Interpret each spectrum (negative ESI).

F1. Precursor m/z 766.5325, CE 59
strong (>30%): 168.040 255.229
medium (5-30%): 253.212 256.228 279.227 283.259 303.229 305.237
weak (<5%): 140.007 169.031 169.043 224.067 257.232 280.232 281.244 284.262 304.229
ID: Best ion formula, uncertain: C43H77NO8P-. The call may need more than this one scan. Retention 1.9 min.

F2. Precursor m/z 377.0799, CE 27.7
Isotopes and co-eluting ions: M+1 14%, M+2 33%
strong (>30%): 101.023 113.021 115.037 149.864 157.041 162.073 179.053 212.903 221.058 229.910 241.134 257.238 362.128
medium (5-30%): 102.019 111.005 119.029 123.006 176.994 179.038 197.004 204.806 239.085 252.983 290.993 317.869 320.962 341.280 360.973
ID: Small ions: 102.019 C3H4NO3-, 101.023 C4H5O3-. Retention 7.3 min.

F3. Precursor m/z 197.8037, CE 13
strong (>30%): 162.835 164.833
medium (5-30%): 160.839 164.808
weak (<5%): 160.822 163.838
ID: Reads as inorganic or metal-containing ion. Retention 9.8 min.

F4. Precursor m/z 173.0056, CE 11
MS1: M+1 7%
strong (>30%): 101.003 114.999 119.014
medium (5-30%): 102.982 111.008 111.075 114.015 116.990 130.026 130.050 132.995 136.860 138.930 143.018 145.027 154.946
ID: No annotation. Retention 6.7 min.

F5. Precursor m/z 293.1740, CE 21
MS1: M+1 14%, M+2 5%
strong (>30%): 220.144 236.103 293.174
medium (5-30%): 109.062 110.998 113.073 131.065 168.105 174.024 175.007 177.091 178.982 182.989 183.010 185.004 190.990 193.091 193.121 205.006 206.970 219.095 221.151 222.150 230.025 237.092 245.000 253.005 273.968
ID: Composition C17H25O4-; not identified further. Retention 2.3 min.

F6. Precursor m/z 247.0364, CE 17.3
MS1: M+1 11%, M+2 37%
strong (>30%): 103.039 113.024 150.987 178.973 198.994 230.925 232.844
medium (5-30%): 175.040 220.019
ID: Best ion formula, uncertain: C10H12ClO5-. Some main peaks are unassigned, so the spectrum may be mixed. Retention 11.1 min.

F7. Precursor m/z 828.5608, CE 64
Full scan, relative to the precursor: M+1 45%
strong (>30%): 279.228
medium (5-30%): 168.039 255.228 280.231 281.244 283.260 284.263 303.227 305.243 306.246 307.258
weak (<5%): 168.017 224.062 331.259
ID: Best ion formula, uncertain: C45H81NO10P-. What was isolated is the M+2 isotope of that ion. Retention 2.4 min.

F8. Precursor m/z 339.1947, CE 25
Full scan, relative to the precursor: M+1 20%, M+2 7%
strong (>30%): 183.007 339.194 [precursor]
medium (5-30%): 184.014
weak (<5%): 108.989 111.002 119.014 119.048 120.979 125.057 128.989 164.020 164.993 169.002 170.001 183.987 184.994 195.132 199.014 200.026 226.988 235.203 240.075 254.977 259.111 [C19H15O- loss of C3H12O2] 262.018 290.993 295.261 302.975
ID: Best ion formula, uncertain: C22H27O3-. Retention 2.8 min.

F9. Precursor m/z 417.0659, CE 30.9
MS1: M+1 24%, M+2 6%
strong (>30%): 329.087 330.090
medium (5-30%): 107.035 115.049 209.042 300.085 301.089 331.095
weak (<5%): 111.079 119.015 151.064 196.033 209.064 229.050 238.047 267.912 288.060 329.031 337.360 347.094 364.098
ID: Ranked ion formulas (unconfirmed): C18H17N4O4S2- (86% of fragment height). Retention 9.5 min.

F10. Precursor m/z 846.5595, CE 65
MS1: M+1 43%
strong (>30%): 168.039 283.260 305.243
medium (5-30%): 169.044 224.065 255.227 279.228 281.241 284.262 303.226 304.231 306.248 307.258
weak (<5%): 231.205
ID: Best ion formula, uncertain: C48H81NO9P-. Retention 2.2 min.

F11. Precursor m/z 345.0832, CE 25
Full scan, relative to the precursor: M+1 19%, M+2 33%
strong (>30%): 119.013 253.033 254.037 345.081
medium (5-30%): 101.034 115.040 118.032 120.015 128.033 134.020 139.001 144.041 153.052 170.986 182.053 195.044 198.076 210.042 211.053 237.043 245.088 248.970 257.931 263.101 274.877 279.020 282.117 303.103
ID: Small ions: 115.040 C5H7O3-, 101.034 C3H5N2O2-. Retention 10.9 min.

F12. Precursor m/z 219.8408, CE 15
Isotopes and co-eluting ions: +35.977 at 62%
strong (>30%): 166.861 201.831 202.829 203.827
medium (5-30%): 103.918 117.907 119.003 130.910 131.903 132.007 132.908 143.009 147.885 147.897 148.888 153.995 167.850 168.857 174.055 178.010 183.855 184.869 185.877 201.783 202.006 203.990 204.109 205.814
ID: Reads as inorganic or metal-containing ion. Retention 8.2 min.

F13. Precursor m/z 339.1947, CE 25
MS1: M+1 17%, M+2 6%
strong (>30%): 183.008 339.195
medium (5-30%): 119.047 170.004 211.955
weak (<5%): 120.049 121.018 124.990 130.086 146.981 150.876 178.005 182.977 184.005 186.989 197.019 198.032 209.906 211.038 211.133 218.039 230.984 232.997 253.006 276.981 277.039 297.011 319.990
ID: Best ion formula, uncertain: C22H27O3-. Retention 4.4 min.

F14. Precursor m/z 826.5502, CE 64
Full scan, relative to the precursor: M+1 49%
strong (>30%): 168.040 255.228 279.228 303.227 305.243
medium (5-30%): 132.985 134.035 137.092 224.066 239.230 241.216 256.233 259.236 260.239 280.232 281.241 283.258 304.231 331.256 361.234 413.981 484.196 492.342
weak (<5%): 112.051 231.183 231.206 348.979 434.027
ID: Composition C45H81NO10P-; not identified further. Retention 2.1 min.

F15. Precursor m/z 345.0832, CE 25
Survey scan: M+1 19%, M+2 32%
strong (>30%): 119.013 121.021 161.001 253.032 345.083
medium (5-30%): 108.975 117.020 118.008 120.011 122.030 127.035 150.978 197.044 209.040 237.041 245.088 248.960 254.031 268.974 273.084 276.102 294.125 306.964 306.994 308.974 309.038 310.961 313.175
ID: Ranked ion formulas (unconfirmed): C13H18N2O7P- (61% of fragment height). Retention 10.3 min.

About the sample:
Species: Homo sapiens
Mass spectrometer: Agilent 6550 QTOF
Material: follicular fluid
Method: HILIC negative mode
Clinical group: unexplained infertility
This injection: fertility status: UI; sample source: Follicular fluid
Dataset: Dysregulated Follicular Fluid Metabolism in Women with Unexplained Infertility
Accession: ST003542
